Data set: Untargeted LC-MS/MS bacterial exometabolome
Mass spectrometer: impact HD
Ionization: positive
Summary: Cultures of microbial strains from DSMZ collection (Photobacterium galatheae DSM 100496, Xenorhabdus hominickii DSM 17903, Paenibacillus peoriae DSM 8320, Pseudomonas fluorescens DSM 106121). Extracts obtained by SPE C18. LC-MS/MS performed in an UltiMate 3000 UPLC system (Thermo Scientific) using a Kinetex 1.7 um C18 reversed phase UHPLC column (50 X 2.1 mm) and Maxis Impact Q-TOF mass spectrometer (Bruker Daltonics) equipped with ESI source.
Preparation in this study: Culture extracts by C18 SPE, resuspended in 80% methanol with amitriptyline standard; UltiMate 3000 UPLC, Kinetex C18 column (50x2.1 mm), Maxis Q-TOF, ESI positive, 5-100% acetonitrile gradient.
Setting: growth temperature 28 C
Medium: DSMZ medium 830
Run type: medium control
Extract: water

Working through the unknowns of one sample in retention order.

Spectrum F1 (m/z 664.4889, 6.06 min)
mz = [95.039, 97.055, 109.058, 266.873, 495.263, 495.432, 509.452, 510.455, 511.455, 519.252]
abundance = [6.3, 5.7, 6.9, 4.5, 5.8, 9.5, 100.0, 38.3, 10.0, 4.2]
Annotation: C35H71NO8P+; most likely C35H70NO8P as [M+H]+. No structure assigned.
Structure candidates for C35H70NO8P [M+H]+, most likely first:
  CCCCCCCCCCCCCCC(=O)OCC(COP(=O)(O)OCCNC)OC(=O)CCCCCCCCCCCCC: 0.24
  CCCCCCCCCCCCCCC(=O)OC(COC(=O)CCCCCCCCCCCCC)COP(=O)(O)OCCNC: 0.23
  none of these: 0.53

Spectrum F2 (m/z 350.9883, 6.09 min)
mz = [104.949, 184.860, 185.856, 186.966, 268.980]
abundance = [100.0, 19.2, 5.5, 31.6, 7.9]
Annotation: Reads as inorganic or metal-containing ion.

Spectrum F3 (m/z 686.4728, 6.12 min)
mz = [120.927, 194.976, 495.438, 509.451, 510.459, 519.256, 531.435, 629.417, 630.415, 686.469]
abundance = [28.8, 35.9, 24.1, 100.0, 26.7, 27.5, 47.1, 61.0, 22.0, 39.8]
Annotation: C35H70NNaO8P+; most likely C35H70NO8P as [M+Na]+. No structure assigned. Class: Glycerophospholipids.
Peak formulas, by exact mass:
  686.469 = C35H70NNaO8P+ (precursor)
  630.415 = C31H62NNaO8P+ (loss of C4H8)
  629.417 = C32H63NaO8P+ (loss of C3H7N)
Structure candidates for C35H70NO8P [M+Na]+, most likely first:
  CCCCCCCCCCCCCCC(=O)OC(COC(=O)CCCCCCCCCCCCC)COP(=O)(O)OCCNC: 0.30
  CCCCCCCCCCCCCCC(=O)OCC(COP(=O)(O)OCCNC)OC(=O)CCCCCCCCCCCCC: 0.28
  none of these: 0.42

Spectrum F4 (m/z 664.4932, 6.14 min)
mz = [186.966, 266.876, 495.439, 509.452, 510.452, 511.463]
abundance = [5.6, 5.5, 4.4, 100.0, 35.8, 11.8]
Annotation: C35H71NO8P+; most likely C35H70NO8P as [M+H]+. No structure assigned.
Peak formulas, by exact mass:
  495.439 = C31H59O4+
Structure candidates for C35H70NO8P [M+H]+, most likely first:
  CCCCCCCCCCCCCCC(=O)OCC(COP(=O)(O)OCCNC)OC(=O)CCCCCCCCCCCCC: 0.24
  CCCCCCCCCCCCCCC(=O)OC(COC(=O)CCCCCCCCCCCCC)COP(=O)(O)OCCNC: 0.23
  none of these: 0.53

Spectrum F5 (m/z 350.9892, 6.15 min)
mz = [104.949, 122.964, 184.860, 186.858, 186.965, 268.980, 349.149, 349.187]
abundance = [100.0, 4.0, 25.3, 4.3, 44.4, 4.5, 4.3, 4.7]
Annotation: Reads as inorganic or metal-containing ion.

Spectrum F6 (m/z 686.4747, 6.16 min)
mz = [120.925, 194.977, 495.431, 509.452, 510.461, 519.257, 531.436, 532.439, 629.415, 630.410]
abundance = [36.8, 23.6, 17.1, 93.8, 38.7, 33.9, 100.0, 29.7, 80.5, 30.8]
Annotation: C35H70NNaO8P+; most likely C35H70NO8P as [M+Na]+. No structure assigned. Class: Glycerophospholipids.
Peak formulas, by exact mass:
  630.410 = C31H62NNaO8P+ (loss of C4H8)
  629.415 = C32H63NaO8P+ (loss of C3H7N)
Structure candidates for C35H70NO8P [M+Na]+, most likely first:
  CCCCCCCCCCCCCCC(=O)OC(COC(=O)CCCCCCCCCCCCC)COP(=O)(O)OCCNC: 0.30
  CCCCCCCCCCCCCCC(=O)OCC(COP(=O)(O)OCCNC)OC(=O)CCCCCCCCCCCCC: 0.28
  none of these: 0.42

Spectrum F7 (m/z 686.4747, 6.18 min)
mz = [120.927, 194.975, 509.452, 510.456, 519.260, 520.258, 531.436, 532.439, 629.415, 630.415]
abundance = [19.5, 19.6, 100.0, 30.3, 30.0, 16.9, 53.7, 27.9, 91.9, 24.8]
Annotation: C35H70NNaO8P+; most likely C35H70NO8P as [M+Na]+. No structure assigned.
Peak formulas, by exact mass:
  629.415 = C32H63NaO8P+ (loss of C3H7N)
  532.439 = C33H58NO4+
Structure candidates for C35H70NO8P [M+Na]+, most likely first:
  CCCCCCCCCCCCCCC(=O)OC(COC(=O)CCCCCCCCCCCCC)COP(=O)(O)OCCNC: 0.30
  CCCCCCCCCCCCCCC(=O)OCC(COP(=O)(O)OCCNC)OC(=O)CCCCCCCCCCCCC: 0.28
  none of these: 0.42

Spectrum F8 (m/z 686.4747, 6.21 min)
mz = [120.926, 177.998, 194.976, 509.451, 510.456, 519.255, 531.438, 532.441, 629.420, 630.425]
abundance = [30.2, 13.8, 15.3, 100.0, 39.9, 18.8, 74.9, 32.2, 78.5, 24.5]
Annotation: C35H70NNaO8P+; most likely C35H70NO8P as [M+Na]+. No structure assigned. Class: Glycerophospholipids.
Peak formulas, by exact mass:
  629.420 = C32H63NaO8P+ (loss of C3H7N)
Structure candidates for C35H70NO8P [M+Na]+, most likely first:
  CCCCCCCCCCCCCCC(=O)OC(COC(=O)CCCCCCCCCCCCC)COP(=O)(O)OCCNC: 0.30
  CCCCCCCCCCCCCCC(=O)OCC(COP(=O)(O)OCCNC)OC(=O)CCCCCCCCCCCCC: 0.28
  none of these: 0.42
